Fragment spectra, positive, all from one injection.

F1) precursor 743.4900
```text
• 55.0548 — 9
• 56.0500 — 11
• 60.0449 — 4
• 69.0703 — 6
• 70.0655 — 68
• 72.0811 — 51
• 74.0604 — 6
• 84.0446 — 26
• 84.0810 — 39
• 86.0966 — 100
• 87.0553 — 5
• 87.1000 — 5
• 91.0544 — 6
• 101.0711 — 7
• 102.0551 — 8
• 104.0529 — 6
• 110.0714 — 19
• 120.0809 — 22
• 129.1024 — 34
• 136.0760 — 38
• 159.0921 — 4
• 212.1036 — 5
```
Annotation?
By mass alone: 136.0760 C8H10NO+, 120.0809 C8H10N+, 110.0714 C5H8N3+, 102.0551 C4H8NO2+, 101.0711 C4H9N2O+, 91.0544 C7H7+, 86.0966 C5H12N+, 84.0810 C5H10N+, 84.0446 C4H6NO+, 74.0604 C3H8NO+, 72.0811 C4H10N+, 70.0655 C4H8N+, 69.0703 C5H9+, 56.0500 C3H6N+, 55.0548 C4H7+. Possible markers: 136.0760 (tyrosine immonium), 120.0809 (phenylalanine immonium), 110.0714 (histidine immonium). tR 270 s.

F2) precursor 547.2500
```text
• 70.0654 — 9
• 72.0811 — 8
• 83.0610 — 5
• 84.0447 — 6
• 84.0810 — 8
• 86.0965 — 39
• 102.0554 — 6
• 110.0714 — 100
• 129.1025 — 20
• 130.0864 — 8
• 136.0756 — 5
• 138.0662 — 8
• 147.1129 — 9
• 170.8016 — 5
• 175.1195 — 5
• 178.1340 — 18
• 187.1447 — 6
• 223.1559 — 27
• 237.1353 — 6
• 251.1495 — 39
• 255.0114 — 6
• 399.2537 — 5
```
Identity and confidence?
Ion formula probably C25H35N6O8+. tR 46 s.
Peak assignments: 70.0654 = C4H8N+; 72.0811 = C4H10N+; 83.0610 = C4H7N2+; 84.0447 = C4H6NO+; 84.0810 = C5H10N+; 86.0965 = C5H12N+; 102.0554 = C4H8NO2+; 110.0714 = C5H8N3+; 130.0864 = C6H12NO2+; 136.0756 = C8H10NO+; 138.0662 = C6H8N3O+; 147.1129 = C6H15N2O2+; 175.1195 = C6H15N4O2+; 178.1340 = C10H16N3+; 187.1447 = C9H19N2O2+; 223.1559 = C11H19N4O+; 237.1353 = C11H17N4O2+

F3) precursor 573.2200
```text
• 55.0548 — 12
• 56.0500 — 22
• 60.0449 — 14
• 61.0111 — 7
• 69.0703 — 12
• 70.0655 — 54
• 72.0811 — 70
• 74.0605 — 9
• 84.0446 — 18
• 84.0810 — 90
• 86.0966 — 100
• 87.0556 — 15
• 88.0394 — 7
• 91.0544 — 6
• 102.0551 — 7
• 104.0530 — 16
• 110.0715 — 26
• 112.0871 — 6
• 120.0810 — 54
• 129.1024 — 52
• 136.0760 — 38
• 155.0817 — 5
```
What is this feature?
By mass alone: 155.0817 C7H11N2O2+, 136.0760 C8H10NO+, 120.0810 C8H10N+, 112.0871 C5H10N3+, 110.0715 C5H8N3+, 102.0551 C4H8NO2+, 91.0544 C7H7+, 88.0394 C3H6NO2+, 87.0556 C3H7N2O+, 86.0966 C5H12N+, 84.0810 C5H10N+, 84.0446 C4H6NO+, 74.0605 C3H8NO+, 72.0811 C4H10N+, 70.0655 C4H8N+, 69.0703 C5H9+, 60.0449 C2H6NO+, 56.0500 C3H6N+, 55.0548 C4H7+. Possible markers: 136.0760 (tyrosine immonium), 120.0810 (phenylalanine immonium), 110.0715 (histidine immonium). tR 260 s.

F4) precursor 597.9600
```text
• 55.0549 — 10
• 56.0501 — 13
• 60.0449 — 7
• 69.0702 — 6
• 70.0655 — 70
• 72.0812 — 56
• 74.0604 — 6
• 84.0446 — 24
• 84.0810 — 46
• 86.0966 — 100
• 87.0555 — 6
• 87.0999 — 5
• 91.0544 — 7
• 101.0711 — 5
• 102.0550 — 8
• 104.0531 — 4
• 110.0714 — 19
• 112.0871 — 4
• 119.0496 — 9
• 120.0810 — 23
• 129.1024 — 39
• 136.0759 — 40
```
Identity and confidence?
By mass alone: 136.0759 C8H10NO+, 120.0810 C8H10N+, 110.0714 C5H8N3+, 102.0550 C4H8NO2+, 91.0544 C7H7+, 87.0555 C3H7N2O+, 86.0966 C5H12N+, 84.0810 C5H10N+, 84.0446 C4H6NO+, 74.0604 C3H8NO+, 72.0812 C4H10N+, 70.0655 C4H8N+, 69.0702 C5H9+, 60.0449 C2H6NO+, 56.0501 C3H6N+, 55.0549 C4H7+. Possible markers: 136.0759 (tyrosine immonium), 120.0810 (phenylalanine immonium), 110.0714 (histidine immonium). tR 269 s.

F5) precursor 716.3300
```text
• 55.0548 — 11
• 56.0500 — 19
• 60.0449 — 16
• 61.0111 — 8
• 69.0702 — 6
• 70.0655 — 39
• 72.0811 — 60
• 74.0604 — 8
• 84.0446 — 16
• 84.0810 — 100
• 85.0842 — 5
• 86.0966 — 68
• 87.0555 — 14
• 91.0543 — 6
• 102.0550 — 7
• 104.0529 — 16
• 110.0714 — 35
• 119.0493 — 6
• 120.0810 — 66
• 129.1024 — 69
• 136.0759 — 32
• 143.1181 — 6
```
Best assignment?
By mass alone: 143.1181 C7H15N2O+, 136.0759 C8H10NO+, 120.0810 C8H10N+, 110.0714 C5H8N3+, 102.0550 C4H8NO2+, 91.0543 C7H7+, 87.0555 C3H7N2O+, 86.0966 C5H12N+, 84.0810 C5H10N+, 84.0446 C4H6NO+, 74.0604 C3H8NO+, 72.0811 C4H10N+, 70.0655 C4H8N+, 69.0702 C5H9+, 60.0449 C2H6NO+, 56.0500 C3H6N+, 55.0548 C4H7+. Possible markers: 136.0759 (tyrosine immonium), 120.0810 (phenylalanine immonium), 110.0714 (histidine immonium). Candidate ion formulas, none certain: C39H50N5O4S2+ (100% of fragment height). tR 261 s.

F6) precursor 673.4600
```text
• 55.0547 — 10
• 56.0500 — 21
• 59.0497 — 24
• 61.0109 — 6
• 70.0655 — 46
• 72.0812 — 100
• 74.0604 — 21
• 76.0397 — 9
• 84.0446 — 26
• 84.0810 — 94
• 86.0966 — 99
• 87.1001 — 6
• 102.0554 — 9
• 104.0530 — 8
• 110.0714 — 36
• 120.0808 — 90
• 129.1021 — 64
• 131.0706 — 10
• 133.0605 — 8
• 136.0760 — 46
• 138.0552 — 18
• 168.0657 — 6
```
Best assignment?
By mass alone: 168.0657 C8H10NO3+, 138.0552 C7H8NO2+, 136.0760 C8H10NO+, 131.0706 C6H11O3+, 120.0808 C8H10N+, 110.0714 C5H8N3+, 102.0554 C4H8NO2+, 86.0966 C5H12N+, 84.0810 C5H10N+, 84.0446 C4H6NO+, 76.0397 C2H6NO2+, 74.0604 C3H8NO+, 72.0812 C4H10N+, 70.0655 C4H8N+, 59.0497 C3H7O+, 56.0500 C3H6N+, 55.0547 C4H7+. Possible markers: 136.0760 (tyrosine immonium), 120.0808 (phenylalanine immonium), 110.0714 (histidine immonium). tR 333 s.

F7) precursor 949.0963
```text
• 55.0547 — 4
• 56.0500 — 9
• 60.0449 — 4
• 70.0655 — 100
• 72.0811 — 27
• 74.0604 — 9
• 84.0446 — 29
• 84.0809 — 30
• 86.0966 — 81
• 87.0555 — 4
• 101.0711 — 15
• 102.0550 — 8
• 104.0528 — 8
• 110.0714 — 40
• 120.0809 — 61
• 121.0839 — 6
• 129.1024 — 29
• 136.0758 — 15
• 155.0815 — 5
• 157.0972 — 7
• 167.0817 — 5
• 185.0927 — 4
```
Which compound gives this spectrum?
By mass alone: 167.0817 C8H11N2O2+, 157.0972 C7H13N2O2+, 136.0758 C8H10NO+, 120.0809 C8H10N+, 110.0714 C5H8N3+, 102.0550 C4H8NO2+, 101.0711 C4H9N2O+, 86.0966 C5H12N+, 84.0809 C5H10N+, 84.0446 C4H6NO+, 74.0604 C3H8NO+, 72.0811 C4H10N+, 70.0655 C4H8N+, 56.0500 C3H6N+. Possible markers: 136.0758 (tyrosine immonium), 120.0809 (phenylalanine immonium), 110.0714 (histidine immonium). tR 248 s.

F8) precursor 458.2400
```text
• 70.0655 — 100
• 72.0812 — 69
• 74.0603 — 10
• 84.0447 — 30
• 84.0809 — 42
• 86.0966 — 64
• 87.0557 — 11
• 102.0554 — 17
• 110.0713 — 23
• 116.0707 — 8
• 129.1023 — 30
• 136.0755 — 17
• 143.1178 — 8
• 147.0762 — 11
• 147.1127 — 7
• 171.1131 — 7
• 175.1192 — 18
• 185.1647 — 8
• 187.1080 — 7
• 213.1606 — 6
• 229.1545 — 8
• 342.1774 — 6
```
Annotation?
By mass alone: 171.1131 C8H15N2O2+, 147.1127 C6H15N2O2+, 147.0762 C5H11N2O3+, 116.0707 C5H10NO2+, 110.0713 C5H8N3+, 102.0554 C4H8NO2+, 87.0557 C3H7N2O+, 86.0966 C5H12N+, 84.0809 C5H10N+, 84.0447 C4H6NO+, 74.0603 C3H8NO+, 72.0812 C4H10N+, 70.0655 C4H8N+. Possible markers: 110.0713 (histidine immonium), 86.0966 (leucine or isoleucine immonium), 84.0809 (lysine or pipecolate immonium). Candidate ion formulas, none certain: C23H32N5O5+ (100% of fragment height). tR 112 s.

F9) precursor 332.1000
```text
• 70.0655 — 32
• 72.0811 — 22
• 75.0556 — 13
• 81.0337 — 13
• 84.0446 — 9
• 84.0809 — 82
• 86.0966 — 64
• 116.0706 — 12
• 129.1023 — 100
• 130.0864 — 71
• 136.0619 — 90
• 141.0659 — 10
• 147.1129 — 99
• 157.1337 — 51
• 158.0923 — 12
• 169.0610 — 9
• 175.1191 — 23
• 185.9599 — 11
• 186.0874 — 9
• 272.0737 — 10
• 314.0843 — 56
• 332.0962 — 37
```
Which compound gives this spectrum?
By mass alone: 169.0610 C7H9N2O3+, 158.0923 C6H12N3O2+, 157.1337 C8H17N2O+, 147.1129 C6H15N2O2+, 141.0659 C6H9N2O2+, 136.0619 C5H6N5+, 130.0864 C6H12NO2+, 116.0706 C5H10NO2+, 86.0966 C5H12N+, 84.0809 C5H10N+, 84.0446 C4H6NO+, 81.0337 C5H5O+, 75.0556 C2H7N2O+, 72.0811 C4H10N+, 70.0655 C4H8N+. Possible markers: 136.0619 (protonated adenine), 86.0966 (leucine or isoleucine immonium), 84.0809 (lysine or pipecolate immonium). tR 18 s.

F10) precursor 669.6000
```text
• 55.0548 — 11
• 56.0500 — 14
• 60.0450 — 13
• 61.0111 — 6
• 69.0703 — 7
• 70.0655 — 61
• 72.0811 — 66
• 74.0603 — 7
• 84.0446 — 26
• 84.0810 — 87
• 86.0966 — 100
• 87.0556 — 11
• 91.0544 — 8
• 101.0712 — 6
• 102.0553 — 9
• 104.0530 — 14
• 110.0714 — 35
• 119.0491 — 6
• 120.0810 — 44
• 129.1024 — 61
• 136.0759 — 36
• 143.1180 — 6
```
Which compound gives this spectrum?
By mass alone: 143.1180 C7H15N2O+, 136.0759 C8H10NO+, 120.0810 C8H10N+, 110.0714 C5H8N3+, 102.0553 C4H8NO2+, 101.0712 C4H9N2O+, 91.0544 C7H7+, 87.0556 C3H7N2O+, 86.0966 C5H12N+, 84.0810 C5H10N+, 84.0446 C4H6NO+, 74.0603 C3H8NO+, 72.0811 C4H10N+, 70.0655 C4H8N+, 69.0703 C5H9+, 60.0450 C2H6NO+, 56.0500 C3H6N+, 55.0548 C4H7+. Possible markers: 136.0759 (tyrosine immonium), 120.0810 (phenylalanine immonium), 110.0714 (histidine immonium). tR 265 s.

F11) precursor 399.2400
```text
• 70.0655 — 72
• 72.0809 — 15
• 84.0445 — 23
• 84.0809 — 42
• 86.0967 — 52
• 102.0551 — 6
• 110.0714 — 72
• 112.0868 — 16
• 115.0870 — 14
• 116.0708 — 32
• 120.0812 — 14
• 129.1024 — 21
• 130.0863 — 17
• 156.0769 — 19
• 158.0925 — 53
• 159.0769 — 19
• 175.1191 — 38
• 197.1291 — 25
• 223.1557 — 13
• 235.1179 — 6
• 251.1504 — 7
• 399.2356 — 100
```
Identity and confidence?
Candidate ion formulas, none certain: C22H31N4O3+ (100% of fragment height). Top candidate: [M+H]+ of C22H30N4O3. If C22H31N4O3+: peaks explained: 251.1504 C12H19N4O2+, 223.1557 C11H19N4O+, 197.1291 C10H17N2O2+, 175.1191 C6H15N4O2+, 159.0769 C6H11N2O3+, 158.0925 C6H12N3O2+, 156.0769 C6H10N3O2+, 130.0863 C6H12NO2+, 120.0812 C8H10N+, 116.0708 C5H10NO2+, 115.0870 C5H11N2O+, 112.0868 C5H10N3+, 110.0714 C5H8N3+, 102.0551 C4H8NO2+, 86.0967 C5H12N+, 84.0809 C5H10N+, 84.0445 C4H6NO+, 72.0809 C4H10N+, 70.0655 C4H8N+. tR 45 s.

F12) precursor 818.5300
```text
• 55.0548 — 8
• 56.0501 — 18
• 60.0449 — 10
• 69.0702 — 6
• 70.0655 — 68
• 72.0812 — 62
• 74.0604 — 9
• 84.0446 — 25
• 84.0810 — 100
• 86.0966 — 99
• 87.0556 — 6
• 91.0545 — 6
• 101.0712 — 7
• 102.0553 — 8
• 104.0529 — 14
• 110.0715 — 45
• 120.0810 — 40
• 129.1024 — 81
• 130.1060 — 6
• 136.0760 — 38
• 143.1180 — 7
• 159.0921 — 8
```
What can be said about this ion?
By mass alone: 159.0921 C10H11N2+, 143.1180 C7H15N2O+, 136.0760 C8H10NO+, 120.0810 C8H10N+, 110.0715 C5H8N3+, 102.0553 C4H8NO2+, 101.0712 C4H9N2O+, 91.0545 C7H7+, 87.0556 C3H7N2O+, 86.0966 C5H12N+, 84.0810 C5H10N+, 84.0446 C4H6NO+, 74.0604 C3H8NO+, 72.0812 C4H10N+, 70.0655 C4H8N+, 69.0702 C5H9+, 60.0449 C2H6NO+, 56.0501 C3H6N+, 55.0548 C4H7+. Possible markers: 136.0760 (tyrosine immonium), 120.0810 (phenylalanine immonium), 110.0715 (histidine immonium). tR 265 s.

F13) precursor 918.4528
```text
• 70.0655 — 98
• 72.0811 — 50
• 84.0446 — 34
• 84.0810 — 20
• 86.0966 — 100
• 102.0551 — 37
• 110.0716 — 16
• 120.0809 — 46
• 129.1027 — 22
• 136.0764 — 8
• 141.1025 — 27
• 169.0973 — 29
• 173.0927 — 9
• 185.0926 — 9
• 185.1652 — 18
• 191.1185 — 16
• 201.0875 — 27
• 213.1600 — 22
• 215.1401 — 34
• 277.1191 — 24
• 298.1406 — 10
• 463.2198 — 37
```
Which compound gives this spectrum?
By mass alone: 169.0973 C8H13N2O2+, 141.1025 C7H13N2O+, 136.0764 C8H10NO+, 120.0809 C8H10N+, 110.0716 C5H8N3+, 102.0551 C4H8NO2+, 86.0966 C5H12N+, 84.0810 C5H10N+, 84.0446 C4H6NO+, 72.0811 C4H10N+, 70.0655 C4H8N+. Possible markers: 120.0809 (phenylalanine immonium), 110.0716 (histidine immonium), 86.0966 (leucine or isoleucine immonium). tR 190 s.

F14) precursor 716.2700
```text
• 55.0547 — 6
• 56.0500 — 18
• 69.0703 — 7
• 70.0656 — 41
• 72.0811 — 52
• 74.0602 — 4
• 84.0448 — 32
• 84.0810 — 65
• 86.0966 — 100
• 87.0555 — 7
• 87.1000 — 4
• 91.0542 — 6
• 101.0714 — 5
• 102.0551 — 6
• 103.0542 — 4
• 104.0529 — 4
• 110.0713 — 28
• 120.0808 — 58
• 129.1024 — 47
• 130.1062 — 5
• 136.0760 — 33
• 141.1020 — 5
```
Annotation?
By mass alone: 136.0760 C8H10NO+, 120.0808 C8H10N+, 110.0713 C5H8N3+, 102.0551 C4H8NO2+, 91.0542 C7H7+, 87.0555 C3H7N2O+, 86.0966 C5H12N+, 84.0810 C5H10N+, 84.0448 C4H6NO+, 72.0811 C4H10N+, 70.0656 C4H8N+, 69.0703 C5H9+, 56.0500 C3H6N+, 55.0547 C4H7+. Possible markers: 136.0760 (tyrosine immonium), 120.0808 (phenylalanine immonium), 110.0713 (histidine immonium). Candidate ion formulas, none certain: C27H46N3O19+ (95% of fragment height). tR 322 s.

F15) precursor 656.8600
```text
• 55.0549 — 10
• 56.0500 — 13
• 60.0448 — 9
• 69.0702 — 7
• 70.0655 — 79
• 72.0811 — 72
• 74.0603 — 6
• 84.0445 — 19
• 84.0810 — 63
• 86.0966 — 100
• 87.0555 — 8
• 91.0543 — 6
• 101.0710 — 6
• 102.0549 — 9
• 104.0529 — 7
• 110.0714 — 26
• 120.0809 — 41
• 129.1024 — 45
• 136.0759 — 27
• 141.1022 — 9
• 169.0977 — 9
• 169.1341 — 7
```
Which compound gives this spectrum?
By mass alone: 169.1341 C9H17N2O+, 136.0759 C8H10NO+, 120.0809 C8H10N+, 110.0714 C5H8N3+, 102.0549 C4H8NO2+, 101.0710 C4H9N2O+, 91.0543 C7H7+, 87.0555 C3H7N2O+, 86.0966 C5H12N+, 84.0810 C5H10N+, 84.0445 C4H6NO+, 74.0603 C3H8NO+, 72.0811 C4H10N+, 70.0655 C4H8N+, 69.0702 C5H9+, 60.0448 C2H6NO+, 56.0500 C3H6N+, 55.0549 C4H7+. Possible markers: 136.0759 (tyrosine immonium), 120.0809 (phenylalanine immonium), 110.0714 (histidine immonium). tR 266 s.

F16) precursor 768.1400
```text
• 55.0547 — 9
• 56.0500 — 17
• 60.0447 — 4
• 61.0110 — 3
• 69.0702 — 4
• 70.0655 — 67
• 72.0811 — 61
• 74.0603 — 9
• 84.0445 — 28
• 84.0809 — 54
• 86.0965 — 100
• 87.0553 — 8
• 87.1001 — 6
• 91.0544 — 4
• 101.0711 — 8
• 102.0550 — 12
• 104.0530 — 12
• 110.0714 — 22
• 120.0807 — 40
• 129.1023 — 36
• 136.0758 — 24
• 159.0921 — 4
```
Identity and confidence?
By mass alone: 136.0758 C8H10NO+, 120.0807 C8H10N+, 110.0714 C5H8N3+, 102.0550 C4H8NO2+, 101.0711 C4H9N2O+, 87.0553 C3H7N2O+, 86.0965 C5H12N+, 84.0809 C5H10N+, 84.0445 C4H6NO+, 74.0603 C3H8NO+, 72.0811 C4H10N+, 70.0655 C4H8N+, 56.0500 C3H6N+, 55.0547 C4H7+. Possible markers: 136.0758 (tyrosine immonium), 120.0807 (phenylalanine immonium), 110.0714 (histidine immonium). tR 306 s.

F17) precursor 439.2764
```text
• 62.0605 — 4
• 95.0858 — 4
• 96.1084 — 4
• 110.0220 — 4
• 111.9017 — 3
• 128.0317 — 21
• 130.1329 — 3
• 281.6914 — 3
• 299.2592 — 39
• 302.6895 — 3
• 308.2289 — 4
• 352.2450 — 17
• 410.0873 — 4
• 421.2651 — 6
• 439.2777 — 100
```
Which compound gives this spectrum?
Ion formula probably C21H40N2NaO6+. tR 362 s.
Peak assignments: 62.0605 = C2H8NO+; 95.0858 = C7H11+; 110.0220 = C3H5NNaO2+; 128.0317 = C3H7NNaO3+; 299.2592 = C18H35O3+; 352.2450 = C18H35NNaO4+ (loss of C3H5NO2); 439.2777 = C21H40N2NaO6+ (precursor)

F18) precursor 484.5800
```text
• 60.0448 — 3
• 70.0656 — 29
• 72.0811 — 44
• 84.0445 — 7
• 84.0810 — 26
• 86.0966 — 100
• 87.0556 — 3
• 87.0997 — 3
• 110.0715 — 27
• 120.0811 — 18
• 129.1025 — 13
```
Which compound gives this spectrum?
By mass alone: 120.0811 C8H10N+, 110.0715 C5H8N3+, 86.0966 C5H12N+, 84.0810 C5H10N+, 84.0445 C4H6NO+, 72.0811 C4H10N+, 70.0656 C4H8N+. Possible markers: 120.0811 (phenylalanine immonium), 110.0715 (histidine immonium), 86.0966 (leucine or isoleucine immonium). tR 225 s.

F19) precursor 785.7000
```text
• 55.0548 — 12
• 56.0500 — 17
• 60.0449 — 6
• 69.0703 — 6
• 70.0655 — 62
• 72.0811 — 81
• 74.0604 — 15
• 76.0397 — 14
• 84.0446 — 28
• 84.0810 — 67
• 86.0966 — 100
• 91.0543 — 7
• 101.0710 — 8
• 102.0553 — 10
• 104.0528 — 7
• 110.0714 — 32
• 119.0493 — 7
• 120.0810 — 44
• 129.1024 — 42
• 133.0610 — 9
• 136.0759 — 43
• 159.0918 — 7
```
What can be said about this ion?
By mass alone: 159.0918 C10H11N2+, 136.0759 C8H10NO+, 120.0810 C8H10N+, 110.0714 C5H8N3+, 102.0553 C4H8NO2+, 101.0710 C4H9N2O+, 91.0543 C7H7+, 86.0966 C5H12N+, 84.0810 C5H10N+, 84.0446 C4H6NO+, 76.0397 C2H6NO2+, 74.0604 C3H8NO+, 72.0811 C4H10N+, 70.0655 C4H8N+, 69.0703 C5H9+, 60.0449 C2H6NO+, 56.0500 C3H6N+, 55.0548 C4H7+. Possible markers: 136.0759 (tyrosine immonium), 120.0810 (phenylalanine immonium), 110.0714 (histidine immonium). tR 269 s.

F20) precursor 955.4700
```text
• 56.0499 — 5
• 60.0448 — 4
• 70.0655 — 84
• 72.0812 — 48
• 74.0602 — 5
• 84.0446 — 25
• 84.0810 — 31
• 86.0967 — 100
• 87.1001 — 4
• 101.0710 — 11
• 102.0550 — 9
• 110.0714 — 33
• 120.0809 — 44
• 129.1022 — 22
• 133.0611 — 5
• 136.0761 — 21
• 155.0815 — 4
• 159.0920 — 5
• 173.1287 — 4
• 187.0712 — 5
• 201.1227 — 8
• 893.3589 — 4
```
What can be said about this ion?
By mass alone: 136.0761 C8H10NO+, 120.0809 C8H10N+, 110.0714 C5H8N3+, 102.0550 C4H8NO2+, 101.0710 C4H9N2O+, 86.0967 C5H12N+, 84.0810 C5H10N+, 84.0446 C4H6NO+, 72.0812 C4H10N+, 70.0655 C4H8N+. Possible markers: 136.0761 (tyrosine immonium), 120.0809 (phenylalanine immonium), 110.0714 (histidine immonium). tR 238 s.

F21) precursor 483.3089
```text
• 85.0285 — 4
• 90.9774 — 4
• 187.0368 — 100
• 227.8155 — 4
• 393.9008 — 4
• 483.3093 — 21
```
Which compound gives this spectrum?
Ion formula probably C28H44NaO5+. This ion alone may not settle the call. tR 474 s.
Peak assignments: 85.0285 = C4H5O2+; 187.0368 = C9H8NaO3+; 483.3093 = C28H44NaO5+ (precursor)

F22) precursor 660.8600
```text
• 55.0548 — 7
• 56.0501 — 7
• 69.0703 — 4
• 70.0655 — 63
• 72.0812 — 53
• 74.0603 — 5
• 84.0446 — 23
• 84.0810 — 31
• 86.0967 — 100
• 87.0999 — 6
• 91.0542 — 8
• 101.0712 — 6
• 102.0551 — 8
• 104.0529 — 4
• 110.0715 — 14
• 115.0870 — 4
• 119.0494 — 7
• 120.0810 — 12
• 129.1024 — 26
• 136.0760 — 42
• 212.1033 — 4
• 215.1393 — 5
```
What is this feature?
By mass alone: 136.0760 C8H10NO+, 120.0810 C8H10N+, 110.0715 C5H8N3+, 102.0551 C4H8NO2+, 101.0712 C4H9N2O+, 91.0542 C7H7+, 86.0967 C5H12N+, 84.0810 C5H10N+, 84.0446 C4H6NO+, 74.0603 C3H8NO+, 72.0812 C4H10N+, 70.0655 C4H8N+, 56.0501 C3H6N+, 55.0548 C4H7+. Possible markers: 136.0760 (tyrosine immonium), 86.0967 (leucine or isoleucine immonium), 84.0810 (lysine or pipecolate immonium). tR 270 s.

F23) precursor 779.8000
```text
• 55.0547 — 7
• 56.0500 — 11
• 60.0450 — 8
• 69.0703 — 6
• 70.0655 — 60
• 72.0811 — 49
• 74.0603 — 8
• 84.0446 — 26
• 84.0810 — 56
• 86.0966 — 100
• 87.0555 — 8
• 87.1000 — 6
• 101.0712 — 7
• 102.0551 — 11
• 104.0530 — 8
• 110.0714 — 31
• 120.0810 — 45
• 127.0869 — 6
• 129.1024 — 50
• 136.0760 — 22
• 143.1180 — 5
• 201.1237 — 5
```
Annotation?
By mass alone: 136.0760 C8H10NO+, 127.0869 C6H11N2O+, 120.0810 C8H10N+, 110.0714 C5H8N3+, 102.0551 C4H8NO2+, 101.0712 C4H9N2O+, 87.0555 C3H7N2O+, 86.0966 C5H12N+, 84.0810 C5H10N+, 84.0446 C4H6NO+, 74.0603 C3H8NO+, 72.0811 C4H10N+, 70.0655 C4H8N+, 69.0703 C5H9+, 60.0450 C2H6NO+, 56.0500 C3H6N+, 55.0547 C4H7+. Possible markers: 136.0760 (tyrosine immonium), 120.0810 (phenylalanine immonium), 110.0714 (histidine immonium). tR 259 s.

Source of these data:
Sample origin: Mus musculus
Acquired on: Q Exactive
This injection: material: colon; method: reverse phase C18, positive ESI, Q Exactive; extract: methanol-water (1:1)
Project: ABX 3D Mouse Plates 1-16
Tags: 3DMouse
